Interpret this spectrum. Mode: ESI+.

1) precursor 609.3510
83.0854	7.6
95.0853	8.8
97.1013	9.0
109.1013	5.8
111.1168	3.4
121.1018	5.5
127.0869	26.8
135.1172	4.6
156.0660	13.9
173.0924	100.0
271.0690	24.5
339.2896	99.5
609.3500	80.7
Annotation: Likely formula C28H53N2O10P ([M+H]+, ion C28H54N2O10P+). Confidence 0.81. Retention time: 12.2 min.
Ranked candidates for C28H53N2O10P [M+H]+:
14% CCCCCCCCC=CCCCCCCCC(=O)OCC(O)COP(=O)(O)OCCNC(=O)CCC(N)C(=O)O (in silico)
86% other
Fragment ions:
83.0854 C6H11+
95.0853 C7H11+
97.1013 C7H13+
109.1013 C8H13+
121.1018 C9H13+
127.0869 C6H11N2O+
135.1172 C10H15+
156.0660 C7H10NO3+
173.0924 C7H13N2O3+
271.0690 C7H16N2O7P+
339.2896 C21H39O3+
609.3500 C28H54N2O10P+ (precursor)

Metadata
Sample origin: Halomonas
Instrument: impact II
Sample: medium: agar; strain: Cn-5-12; extract: Wet
Project: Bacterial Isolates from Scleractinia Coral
